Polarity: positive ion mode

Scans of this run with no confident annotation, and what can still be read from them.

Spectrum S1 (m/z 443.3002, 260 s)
95.086[1000] (C7H11+); 81.070[966] (C6H9+); 99.080[522] (C6H11O+); 111.044[457] (C6H7O2+); 93.070[452] (C7H9+); 107.086[448] (C8H11+); 109.101[421] (C8H13+); 133.101[385] (C10H13+); 69.070[379] (C5H9+); 389.269[362] (C24H37O4+ (3 H2O lost)); 101.060[336] (C5H9O2+); 119.086[335] (C9H11+); 371.258[334] (C24H35O3+ (H8O4 lost)); 135.117[321] (C10H15+); 407.279[317] (C24H39O5+ (2 H2O lost)); 85.065[316] (C5H9O+); 147.117[316] (C11H15+); 121.101[312] (C9H13+); 145.101[297] (C11H13+); 221.154[294] (C14H21O2+); 159.117[289] (C12H15+); 83.086[285] (C6H11+)
-> Ion formula probably C24H43O7+. This scan alone may not settle the call.

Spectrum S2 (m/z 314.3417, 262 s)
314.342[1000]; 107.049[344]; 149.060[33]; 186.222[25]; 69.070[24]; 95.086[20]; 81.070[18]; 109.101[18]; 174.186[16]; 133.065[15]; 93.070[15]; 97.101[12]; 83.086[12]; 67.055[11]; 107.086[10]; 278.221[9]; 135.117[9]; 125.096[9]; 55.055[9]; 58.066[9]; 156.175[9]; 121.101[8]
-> Ion formula probably C20H44NO+.

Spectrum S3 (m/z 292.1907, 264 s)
123.044[1000] (C7H7O2+ (C10H19NO lost)); 170.154[342] (C10H20NO+ (C7H6O2 lost)); 153.128[258] (C10H17O+ (C7H9NO2 lost)); 135.117[215] (C10H15+ (C7H11NO3 lost)); 171.138[180] (C10H19O2+ (C7H7NO lost)); 168.102[155] (C9H14NO2+ (C8H12O lost)); 95.086[134] (C7H11+ (C10H15NO3 lost)); 151.112[108] (C10H15O+ (C7H11NO2 lost)); 109.101[103] (C8H13+ (C9H13NO3 lost)); 93.070[102] (C7H9+ (C10H17NO3 lost)); 81.070[96] (C6H9+); 69.070[91] (C5H9+); 114.091[85] (C6H12NO+ (C11H14O2 lost)); 182.154[77] (C11H20NO+ (C6H6O2 lost)); 97.065[76] (C6H9O+ (C11H17NO2 lost)); 107.086[69] (C8H11+ (C9H15NO3 lost)); 275.201[64]; 133.102[63] (C10H13+ (C7H13NO3 lost)); 100.076[59] (C5H10NO+ (C12H16O2 lost)); 124.048[59]; 137.096[47] (C9H13O+ (C8H13NO2 lost)); 67.055[45] (C5H7+)
-> [M+H]+ of C17H25NO3; best candidate, uncertain: N-[(3,4-dihydroxyphenyl)methyl]-8-methylnon-6-enamide, CC(C)C=CCCCCC(=O)NCc1ccc(O)c(O)c1.
Chance of each structure for C17H25NO3 [M+H]+: N-[(3,4-dihydroxyphenyl)methyl]-8-methylnon-6-enamide, CC(C)C=CCCCCC(=O)NCc1ccc(O)c(O)c1: 0.58; none of these: 0.42

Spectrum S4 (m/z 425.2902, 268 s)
81.070[1000] (C6H9+); 114.092[734]; 95.086[514] (C7H11+); 99.081[491] (C6H11O+); 93.070[439] (C7H9+); 131.118[410]; 107.086[364] (C8H11+); 133.101[358] (C10H13+); 259.206[303] (C18H27O+ (C6H14O5 lost)); 109.101[293] (C8H13+); 79.054[290] (C6H7+); 69.070[289] (C5H9+); 85.065[289] (C5H9O+); 147.117[277] (C11H15+); 121.101[268] (C9H13+); 149.096[253] (C10H13O+); 119.086[253] (C9H11+); 105.070[248] (C8H9+); 407.326[238]; 159.117[233] (C12H15+); 371.258[226] (C24H35O3+ (3 H2O lost)); 67.055[222] (C5H7+)
-> Ion C24H41O6+, likely [M+H]+ of C24H40O6; structure open.
Chance of each structure for C24H40O6 [M+H]+: muqubilone, CC(=O)CCCC(C)(C)C(=O)CCC(C)=CCCC1(C)CCC(C(C)C(=O)O)OO1: 0.23; CCC1C(CCCCCCC2(C)CC(C)(CC(=O)O)OO2)C2C(O)C(O)C=C(C)C12: 0.04; none of these: 0.73

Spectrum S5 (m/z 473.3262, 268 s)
81.070[1000] (C6H9+); 107.086[803] (C8H11+); 95.086[747] (C7H11+); 121.101[703] (C9H13+); 85.065[693] (C5H9O+); 119.086[670] (C9H11+); 109.101[457] (C8H13+); 93.070[441] (C7H9+); 123.081[418] (C8H11O+); 133.102[412] (C10H13+); 145.101[364] (C11H13+); 147.117[294] (C11H15+); 161.132[283] (C12H17+); 135.117[281] (C10H15+); 159.117[274] (C12H15+); 105.070[272] (C8H9+); 79.054[269] (C6H7+); 67.055[267] (C5H7+); 131.086[266] (C10H11+); 123.117[262] (C9H15+); 97.065[257] (C6H9O+); 125.096[247] (C8H13O+)
-> Ion C27H46NaO5+, likely [M+Na]+ of C27H46O5; structure open.

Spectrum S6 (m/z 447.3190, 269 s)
447.320[1000] (C24H44N2NaO4+ precursor); 81.070[128] (C6H9+); 133.101[96] (C10H13+); 95.086[95] (C7H11+); 99.080[83] (C6H11O+); 153.100[81] (C6H14N2NaO+); 93.070[76] (C7H9+); 135.117[68] (C10H15+); 131.086[67] (C10H11+); 119.086[65] (C9H11+); 135.081[65] (C9H11O+); 107.086[62] (C8H11+); 67.055[62] (C5H7+); 159.117[61] (C12H15+); 121.101[61] (C9H13+); 109.102[59] (C8H13+); 145.101[58] (C11H13+); 161.133[58] (C12H17+); 105.070[55] (C8H9+); 85.065[54] (C5H9O+); 123.081[54] (C8H11O+); 147.117[53] (C11H15+)
-> Ion formula probably C24H44N2NaO4+. Another ion of the same compound would help confirm this.

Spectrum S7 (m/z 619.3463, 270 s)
315.168[1000]; 202.084[887] (C10H13NNaO2+); 148.074[259] (C7H11NNaO+); 316.172[201]; 327.168[166]; 203.088[120]; 328.171[31]; 184.074[26]
-> Likely Stercobilinogen, CCC1C(=O)NC(Cc2[nH]c(Cc3[nH]c(CC4NC(=O)C(C)C4CC)c(C)c3CCC(=O)O)c(CCC(=O)O)c2C)C1C (C33H48N4O6, [M+Na]+).
Chance of each structure for C33H48N4O6 [M+Na]+: Stercobilinogen, CCC1C(=O)NC(Cc2[nH]c(Cc3[nH]c(CC4NC(=O)C(C)C4CC)c(C)c3CCC(=O)O)c(CCC(=O)O)c2C)C1C: 0.77; none of these: 0.23

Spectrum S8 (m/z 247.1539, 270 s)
89.023[1000] (C3H5O3+ (C9H18O2 lost)); 124.087[500]; 71.013[232] (C3H3O2+ (C9H20O3 lost)); 57.070[199] (C4H9+ (C8H14O5 lost)); 145.086[87] (C7H13O3+ (C5H10O2 lost)); 90.027[30]; 125.091[27]; 147.117[22]
-> [M+H]+ of C12H22O5; best candidate, uncertain: dibutyl (s)-malate, CCCCOC(=O)CC(O)C(=O)OCCCC. Class: Hydroxy acids and derivatives.
Chance of each structure for C12H22O5 [M+H]+: dibutyl (s)-malate, CCCCOC(=O)CC(O)C(=O)OCCCC: 0.67; none of these: 0.33
